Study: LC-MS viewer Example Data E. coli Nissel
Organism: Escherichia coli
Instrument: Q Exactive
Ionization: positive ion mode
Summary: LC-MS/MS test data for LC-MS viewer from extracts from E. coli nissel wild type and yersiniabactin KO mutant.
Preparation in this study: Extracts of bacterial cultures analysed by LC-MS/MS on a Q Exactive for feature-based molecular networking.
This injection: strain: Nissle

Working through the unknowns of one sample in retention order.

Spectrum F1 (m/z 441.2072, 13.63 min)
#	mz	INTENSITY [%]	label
1	441.2099	34	precursor
2	367.1728	8	C17H28NaO7+
3	311.1466	26	C14H24NaO6+
4	295.1520	10	C14H24NaO5+
5	293.1361	8	C14H22NaO5+
6	279.1204	6	C13H20NaO5+
7	267.1208	6	C12H20NaO5+
8	253.1409	9	C12H22NaO4+
9	253.1053	14	C11H18NaO5+
10	251.1257	29	C12H20NaO4+
11	237.1099	40	C11H18NaO4+
12	235.1308	10	C12H20NaO3+
13	223.0935	5	C10H16NaO4+
14	221.1154	5	C11H18NaO3+
15	211.0935	5	C9H16NaO4+
16	209.0784	9	C9H14NaO4+
17	197.0778	16	C8H14NaO4+
18	195.0989	9	C9H16NaO3+
19	193.0836	24	C9H14NaO3+
20	181.0835	15	C8H14NaO3+
21	179.0678	17	C8H12NaO3+
22	177.0890	10	C9H14NaO2+
23	165.0525	7	C7H10NaO3+
24	163.0726	6	C8H12NaO2+
25	137.0573	31	C6H10NaO2+
26	125.0214	6	C4H6NaO3+
27	123.0416	100	C5H8NaO2+
28	121.0624	14	C6H10NaO+
Annotation?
C20H34NaO9+; most likely C20H34O9 as [M+Na]+. No structure assigned.

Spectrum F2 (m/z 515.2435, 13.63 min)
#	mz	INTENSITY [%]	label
1	385.1846	8
2	325.1623	8	C15H26NaO6+
3	311.1468	9	C14H24NaO6+
4	309.1651	8
5	293.1365	8	C14H22NaO5+
6	253.1051	10	C11H18NaO5+
7	251.1257	15	C12H20NaO4+
8	243.9424	6
9	243.0207	6
10	237.1100	37	C11H18NaO4+
11	223.0941	8	C10H16NaO4+
12	211.0944	14	C9H16NaO4+
13	209.0800	8	C11H13O4+
14	197.0789	24	C8H14NaO4+
15	195.0989	14	C9H16NaO3+
16	193.0836	17	C9H14NaO3+
17	181.0833	22	C8H14NaO3+
18	179.0684	22	C8H12NaO3+
19	177.0889	6	C9H14NaO2+
20	175.0338	13
21	165.0523	12	C7H10NaO3+
22	163.0732	6	C8H12NaO2+
23	139.0738	7	C6H12NaO2+
24	137.0572	44	C6H10NaO2+
25	123.0417	100	C5H8NaO2+
26	121.0626	11	C6H10NaO+
27	91.8667	7
28	90.9767	8
Annotation?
C23H40NaO11+; most likely C23H40O11 as [M+Na]+. No structure assigned.

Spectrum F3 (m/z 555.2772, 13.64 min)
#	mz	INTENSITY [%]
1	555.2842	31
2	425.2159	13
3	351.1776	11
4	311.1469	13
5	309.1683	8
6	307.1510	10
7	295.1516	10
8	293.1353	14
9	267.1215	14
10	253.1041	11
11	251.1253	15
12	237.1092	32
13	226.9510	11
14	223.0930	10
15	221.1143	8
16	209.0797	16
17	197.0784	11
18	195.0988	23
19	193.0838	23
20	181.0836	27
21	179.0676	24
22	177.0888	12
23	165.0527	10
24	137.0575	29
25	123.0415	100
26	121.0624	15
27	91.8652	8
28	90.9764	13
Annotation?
Tentative formulas, best first: C26H44NaO11+ (88% of fragment height). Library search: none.

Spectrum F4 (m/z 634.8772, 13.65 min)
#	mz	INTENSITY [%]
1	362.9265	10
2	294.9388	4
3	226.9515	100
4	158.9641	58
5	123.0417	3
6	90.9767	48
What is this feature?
Likely inorganic or metal-containing ion.

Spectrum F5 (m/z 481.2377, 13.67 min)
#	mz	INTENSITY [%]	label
1	407.2030	15	C20H32NaO7+
2	351.1777	32	C17H28NaO6+
3	309.1673	10	C15H26NaO5+
4	309.1317	10	C14H22NaO6+
5	307.1519	12	C15H24NaO5+
6	293.1362	27	C14H22NaO5+
7	277.1407	13	C14H22NaO4+
8	253.1057	10	C11H18NaO5+
9	251.1251	10	C12H20NaO4+
10	251.0892	12	C11H16NaO5+
11	249.1103	10	C12H18NaO4+
12	237.1098	64	C11H18NaO4+
13	235.1312	15	C12H20NaO3+
14	235.0935	10	C11H16NaO4+
15	223.0941	14	C10H16NaO4+
16	221.1149	14	C11H18NaO3+
17	209.0780	19	C9H14NaO4+
18	195.0990	27	C9H16NaO3+
19	193.0834	25	C9H14NaO3+
20	181.0834	22	C8H14NaO3+
21	179.0678	26	C8H12NaO3+
22	177.0891	11	C9H14NaO2+
23	165.0511	10
24	163.0726	12	C8H12NaO2+
25	137.0574	34	C6H10NaO2+
26	123.0416	100	C5H8NaO2+
27	121.0623	15	C6H10NaO+
28	90.9767	14
Which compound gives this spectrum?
C23H38NaO9+; most likely C23H38O9 as [M+Na]+. No structure assigned.

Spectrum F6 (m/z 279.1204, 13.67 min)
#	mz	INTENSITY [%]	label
1	279.1204	100	precursor
2	261.1115	1
3	233.1151	2	C12H18NaO3+
4	221.1149	35	C11H18NaO3+
5	221.0787	3	C10H14NaO4+
6	219.0993	1	C11H16NaO3+
7	205.0833	2	C10H14NaO3+
8	193.0829	1
9	191.1040	4	C10H16NaO2+
10	191.0674	3	C9H12NaO3+
11	177.0884	1	C9H14NaO2+
12	165.0883	1
13	147.0279	1
14	123.0419	6	C5H8NaO2+
15	97.0648	1
Best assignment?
C13H20NaO5+; most likely C13H20O5 as [M+Na]+. No structure assigned.

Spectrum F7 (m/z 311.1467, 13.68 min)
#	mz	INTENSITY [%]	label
1	311.1463	100	precursor
2	253.1406	8	C12H22NaO4+
3	253.1052	7	C11H18NaO5+
4	251.1258	3	C12H20NaO4+
5	237.1098	45	C11H18NaO4+
6	223.0946	4	C10H16NaO4+
7	221.1151	2
8	197.0780	2	C8H14NaO4+
9	195.0986	5	C9H16NaO3+
10	193.0834	19	C9H14NaO3+
11	181.0835	29	C8H14NaO3+
12	179.0678	16	C8H12NaO3+
13	175.0342	9
14	165.0520	2	C7H10NaO3+
15	164.0802	1
16	163.0725	2
17	153.0517	2
18	139.0736	2	C6H12NaO2+
19	138.0650	3
20	137.0572	17	C6H10NaO2+
21	125.0206	7	C4H6NaO3+
22	123.0801	1
23	123.0416	47	C5H8NaO2+
24	121.0626	6	C6H10NaO+
25	97.0646	1
26	95.0464	4	C4H8NaO+
27	90.9765	1
28	80.0235	3
Annotation?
C14H24NaO6+; most likely C14H24O6 as [M+Na]+. No structure assigned.

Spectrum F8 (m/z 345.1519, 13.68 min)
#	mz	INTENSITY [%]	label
1	345.1530	85	precursor
2	271.1147	39	C11H20NaO6+
3	211.0932	4	C9H16NaO4+
4	209.0782	6	C9H14NaO4+
5	197.1153	5	C9H18NaO3+
6	197.0783	75	C8H14NaO4+
7	179.0678	17	C8H12NaO3+
8	165.0518	5	C7H10NaO3+
9	140.9593	5
10	139.0730	6	C6H12NaO2+
11	137.0573	56	C6H10NaO2+
12	133.8943	3
13	125.0209	5	C4H6NaO3+
14	123.0803	4	C8H11O+
15	123.0417	100	C5H8NaO2+
16	115.0762	5	C6H11O2+
17	107.9666	7
18	99.0443	4	C5H7O2+
19	91.8704	3
20	91.8650	4
21	90.9766	4
22	90.0631	6
23	89.0599	11	C4H9O2+
Which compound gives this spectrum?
C14H26NaO8+; most likely C14H26O8 as [M+Na]+. No structure assigned. A better scan would help confirm this.

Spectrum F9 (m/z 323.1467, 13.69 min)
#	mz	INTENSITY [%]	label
1	323.1466	100	precursor
2	305.1359	1
3	277.1409	4	C14H22NaO4+
4	265.1757	1
5	265.1348	1
6	265.1047	31	C12H18NaO5+
7	265.0753	1
8	263.1253	1	C13H20NaO4+
9	249.1097	2	C12H18NaO4+
10	237.1095	5	C11H18NaO4+
11	235.1305	14	C12H20NaO3+
12	235.0941	1
13	223.0942	2	C10H16NaO4+
14	221.1149	1
15	219.0987	3	C11H16NaO3+
16	209.0783	6	C9H14NaO4+
17	207.1007	1
18	205.0839	1
19	193.0835	7	C9H14NaO3+
20	191.0675	3	C9H12NaO3+
21	179.0677	2	C8H12NaO3+
22	177.0887	6	C9H14NaO2+
23	163.0731	1
24	137.0574	4	C6H10NaO2+
25	125.0208	1	C4H6NaO3+
26	123.0416	8	C5H8NaO2+
27	121.0625	1	C6H10NaO+
Annotation?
C15H24NaO6+; most likely C15H24O6 as [M+Na]+. No structure assigned.

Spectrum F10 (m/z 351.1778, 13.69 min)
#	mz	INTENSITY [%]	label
1	351.1779	100	precursor
2	293.1670	2
3	293.1360	80	C14H22NaO5+
4	291.1564	5	C15H24NaO4+
5	283.1154	2
6	277.1411	3
7	251.1257	4	C12H20NaO4+
8	249.1458	2
9	237.1096	10	C11H18NaO4+
10	235.1295	3
11	235.0942	21	C11H16NaO4+
12	233.1152	7	C12H18NaO3+
13	221.1146	2
14	209.0779	2
15	195.0991	2
16	193.0834	8	C9H14NaO3+
17	181.0833	2
18	179.0679	9	C8H12NaO3+
19	177.0885	2
20	137.0570	2
21	123.0416	18	C5H8NaO2+
What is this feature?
C17H28NaO6+; most likely C17H28O6 as [M+Na]+. No structure assigned.

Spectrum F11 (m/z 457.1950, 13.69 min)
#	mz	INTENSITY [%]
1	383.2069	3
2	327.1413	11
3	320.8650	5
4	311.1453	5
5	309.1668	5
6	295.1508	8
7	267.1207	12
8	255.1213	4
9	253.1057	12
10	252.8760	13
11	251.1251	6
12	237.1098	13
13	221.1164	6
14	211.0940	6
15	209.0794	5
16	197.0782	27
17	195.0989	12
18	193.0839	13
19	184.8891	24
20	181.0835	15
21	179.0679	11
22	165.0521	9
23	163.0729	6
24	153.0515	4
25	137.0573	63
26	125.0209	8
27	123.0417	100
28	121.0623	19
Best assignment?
Tentative formulas, best first: C22H30N2NaO7+ (90% of fragment height). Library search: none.

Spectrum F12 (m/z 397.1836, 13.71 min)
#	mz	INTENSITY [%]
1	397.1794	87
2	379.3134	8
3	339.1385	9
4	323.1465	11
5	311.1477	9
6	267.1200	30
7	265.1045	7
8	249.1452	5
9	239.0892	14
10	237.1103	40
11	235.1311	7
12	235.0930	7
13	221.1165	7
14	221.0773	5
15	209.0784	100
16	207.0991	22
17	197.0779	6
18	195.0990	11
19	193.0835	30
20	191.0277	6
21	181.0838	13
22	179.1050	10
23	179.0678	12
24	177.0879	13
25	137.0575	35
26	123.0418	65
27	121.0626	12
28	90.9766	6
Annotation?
Tentative formulas, best first: C18H30NaO8+ (93% of fragment height). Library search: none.

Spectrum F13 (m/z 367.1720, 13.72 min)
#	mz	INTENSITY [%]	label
1	367.1722	100	precursor
2	309.1667	12	C15H26NaO5+
3	309.1333	6
4	307.1529	5	C15H24NaO5+
5	293.1378	20	C16H21O5+
6	279.1584	5	C16H23O4+
7	279.1201	7	C13H20NaO5+
8	253.1413	6	C12H22NaO4+
9	253.1040	7	C11H18NaO5+
10	244.1563	6
11	244.1193	5
12	237.1099	94	C11H18NaO4+
13	235.1303	8	C12H20NaO3+
14	235.0937	8	C11H16NaO4+
15	221.1151	6	C11H18NaO3+
16	209.0791	8	C9H14NaO4+
17	195.0990	9	C9H16NaO3+
18	193.0838	18	C9H14NaO3+
19	184.8892	7
20	181.0834	7	C8H14NaO3+
21	179.0679	47	C8H12NaO3+
22	165.0519	9	C7H10NaO3+
23	164.0810	7
24	163.0732	7	C8H12NaO2+
25	137.0573	70	C6H10NaO2+
26	125.0205	5	C4H6NaO3+
27	123.0417	88	C5H8NaO2+
28	121.0625	19	C6H10NaO+
Which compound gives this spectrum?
C17H28NaO7+; most likely C17H28O7 as [M+Na]+. No structure assigned.

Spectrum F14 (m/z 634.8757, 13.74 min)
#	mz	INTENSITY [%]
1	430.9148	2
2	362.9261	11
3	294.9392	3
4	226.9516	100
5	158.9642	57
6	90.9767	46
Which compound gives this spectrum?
Likely inorganic or metal-containing ion.

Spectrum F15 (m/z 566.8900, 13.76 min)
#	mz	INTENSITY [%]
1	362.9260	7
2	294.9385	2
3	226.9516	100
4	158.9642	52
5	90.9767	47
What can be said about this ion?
Likely inorganic or metal-containing ion.

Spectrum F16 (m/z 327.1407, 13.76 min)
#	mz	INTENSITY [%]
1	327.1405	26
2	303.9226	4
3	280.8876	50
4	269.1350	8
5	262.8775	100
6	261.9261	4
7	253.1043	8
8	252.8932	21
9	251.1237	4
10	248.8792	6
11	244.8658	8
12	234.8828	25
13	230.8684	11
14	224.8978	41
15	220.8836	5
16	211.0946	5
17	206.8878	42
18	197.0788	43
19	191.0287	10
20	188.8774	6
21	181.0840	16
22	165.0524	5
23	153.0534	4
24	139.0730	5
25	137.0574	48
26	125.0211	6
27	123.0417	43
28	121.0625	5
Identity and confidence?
Best ion formula, uncertain: C14H24NaO7+. A better scan would help confirm this. Some main peaks are unassigned, so the spectrum may be mixed.

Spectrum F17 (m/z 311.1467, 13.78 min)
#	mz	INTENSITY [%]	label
1	311.1462	75	precursor
2	270.0590	3
3	264.9153	12
4	264.8769	3
5	254.8705	3
6	253.1406	22	C12H22NaO4+
7	253.1051	12	C11H18NaO5+
8	251.1247	3
9	246.9057	14
10	237.1096	37	C11H18NaO4+
11	223.0945	5	C10H16NaO4+
12	218.9107	5
13	195.0989	9	C9H16NaO3+
14	193.0840	12	C9H14NaO3+
15	190.9153	9
16	181.0835	59	C8H14NaO3+
17	179.1045	3
18	179.0680	11	C8H12NaO3+
19	174.9531	9
20	172.9043	6
21	163.0732	3
22	158.9639	13
23	138.0651	3
24	137.0573	17	C6H10NaO2+
25	123.0416	53	C5H8NaO2+
26	121.0622	4
27	95.0466	4
28	90.9767	100
Annotation?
C14H24NaO6+; most likely C14H24O6 as [M+Na]+. No structure assigned.

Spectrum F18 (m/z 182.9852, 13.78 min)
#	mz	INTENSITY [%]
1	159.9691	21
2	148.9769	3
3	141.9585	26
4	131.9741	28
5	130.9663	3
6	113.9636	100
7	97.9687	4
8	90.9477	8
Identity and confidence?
Likely inorganic or metal-containing ion.

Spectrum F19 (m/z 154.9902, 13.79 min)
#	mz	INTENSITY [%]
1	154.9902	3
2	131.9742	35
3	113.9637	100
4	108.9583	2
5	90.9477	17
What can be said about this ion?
Likely inorganic or metal-containing ion.
